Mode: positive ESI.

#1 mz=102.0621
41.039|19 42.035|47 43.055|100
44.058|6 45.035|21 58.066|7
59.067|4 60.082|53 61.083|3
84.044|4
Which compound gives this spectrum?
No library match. Formula: undetermined. It comes off at 3.6 min.

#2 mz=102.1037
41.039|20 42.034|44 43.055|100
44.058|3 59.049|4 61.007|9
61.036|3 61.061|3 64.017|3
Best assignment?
Ion formula probably C4H12N3+. It comes off at 17.6 min.
Assigned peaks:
m/z 43.055 C3H7+ (CH5N3 lost)
m/z 42.034 C2H4N+ (C2H8N2 lost)
m/z 41.039 C3H5+ (CH7N3 lost)

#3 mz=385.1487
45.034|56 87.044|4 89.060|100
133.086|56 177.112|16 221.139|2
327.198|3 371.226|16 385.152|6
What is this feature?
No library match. Ranked ion formulas (unconfirmed): C18H25O9+, score 0.80. The first would be C18H24O9 as [M+H]+. If C18H25O9+: fragment formulas: 177.112 C8H17O4+, 133.086 C6H13O3+, 89.060 C4H9O2+, 87.044 C4H7O2+, 45.034 C2H5O+. It comes off at 20.7 min.

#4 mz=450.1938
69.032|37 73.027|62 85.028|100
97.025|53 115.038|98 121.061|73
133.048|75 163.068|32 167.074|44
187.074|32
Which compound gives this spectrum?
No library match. Formula: undetermined. Small ions: 115.038 C5H7O3+, 85.028 C4H5O2+, 73.027 C3H5O2+. It comes off at 20.1 min.

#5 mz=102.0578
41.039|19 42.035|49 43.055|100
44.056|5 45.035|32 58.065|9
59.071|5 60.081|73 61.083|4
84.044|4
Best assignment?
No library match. Formula: undetermined. Small ions: 42.035 C2H4N+. It comes off at 3.6 min.

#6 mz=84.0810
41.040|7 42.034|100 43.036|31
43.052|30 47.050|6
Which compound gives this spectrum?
Ion formula probably C5H10N+. This ion alone may not settle the call. It comes off at 26.2 min.
Assigned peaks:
m/z 42.034 C2H4N+ (C3H6 lost)
m/z 41.040 C3H5+ (C2H5N lost)

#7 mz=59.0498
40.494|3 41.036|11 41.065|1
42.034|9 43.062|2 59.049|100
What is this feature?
Ion formula probably C3H7O+. It comes off at 9.3 min.

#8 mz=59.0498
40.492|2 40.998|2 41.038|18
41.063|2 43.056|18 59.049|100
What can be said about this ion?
Ion formula probably C3H7O+. It comes off at 16.0 min.

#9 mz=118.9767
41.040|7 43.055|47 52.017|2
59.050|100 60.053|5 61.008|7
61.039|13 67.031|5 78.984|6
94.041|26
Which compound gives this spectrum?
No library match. Formula: undetermined. It comes off at 0.7 min.

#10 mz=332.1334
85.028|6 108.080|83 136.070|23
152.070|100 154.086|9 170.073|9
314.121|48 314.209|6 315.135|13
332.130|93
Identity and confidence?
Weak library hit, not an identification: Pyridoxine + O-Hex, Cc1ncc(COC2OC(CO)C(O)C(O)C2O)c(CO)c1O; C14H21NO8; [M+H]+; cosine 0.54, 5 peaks. Ranked ion formulas (unconfirmed): C14H22NO8+, score 0.95. The first would be C14H21NO8 as [M+H]+. If C14H22NO8+: main product ions: 314.121 C14H20NO7+, 154.086 C8H12NO2+, 152.070 C8H10NO2+, 108.080 C7H10N+, 85.028 C4H5O2+. Losses from the precursor: H2O to 314.121, C6H12O6 to 152.070. It comes off at 5.2 min.

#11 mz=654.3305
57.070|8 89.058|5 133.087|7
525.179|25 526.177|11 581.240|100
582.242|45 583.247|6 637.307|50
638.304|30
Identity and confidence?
Ion formula probably C33H54NO8P2+. The call may need more than this one scan. It comes off at 39.7 min.
Candidates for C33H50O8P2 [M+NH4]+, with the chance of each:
CC(C)(C)c1ccc(OP2(=O)OCC3(CO2)COP(=O)(Oc2ccc(C(C)(C)C)cc2C(C)(C)C)OC3)c(C(C)(C)C)c1 (0.34)
not listed (0.66)
Assigned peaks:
m/z 637.307 C33H51O8P2+ (NH3 lost)
m/z 581.240 C29H43O8P2+ (C4H11N lost)
m/z 526.177 C24H34NO8P2+ (C9H20 lost)
m/z 525.179 C25H35O8P2+ (C8H19N lost)
m/z 57.070 C4H9+

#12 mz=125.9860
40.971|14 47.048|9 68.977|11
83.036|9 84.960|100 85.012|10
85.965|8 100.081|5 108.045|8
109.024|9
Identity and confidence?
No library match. Formula: undetermined. It comes off at 9.4 min.

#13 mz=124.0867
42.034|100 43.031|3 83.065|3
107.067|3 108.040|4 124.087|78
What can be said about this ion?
Likely formula C6H9N3 ([M+H]+, ion C6H10N3+). It comes off at 35.8 min.
Candidates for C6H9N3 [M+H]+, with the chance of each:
benzene-1,3,5-triamine, Nc1cc(N)cc(N)c1 (0.33)
3,3'-Iminobispropanenitrile, N#CCCNCCC#N (0.08)
benzene-1,2,4-triamine, Nc1ccc(N)c(N)c1 (0.05)
2-amino-4,6-dimethylpyrimidine, Cc1cc(C)nc(N)n1 (0.04)
not listed (0.50)
Assigned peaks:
m/z 124.087 C6H10N3+ (precursor)
m/z 42.034 C2H4N+ (C4H6N2 lost)

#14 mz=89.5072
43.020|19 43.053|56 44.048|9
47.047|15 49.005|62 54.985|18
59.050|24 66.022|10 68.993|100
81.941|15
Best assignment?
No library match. Formula: undetermined. It comes off at 13.5 min.

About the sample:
Sample origin: Fraxinus excelsior
MS platform: 6520 Q-TOF LC/MS (Agilent)
Genotype: tree genotype F
Health: high susceptibility to ash dieback
Material: leaf
Extract: 80% methanol
Data set: MetaboLights MTBLS372 - GNPS Metabolomic profiling of Fraxinus excelsior genotypes tolerant or susceptible to ash dieback disease reveals changes in iridoid glycosides
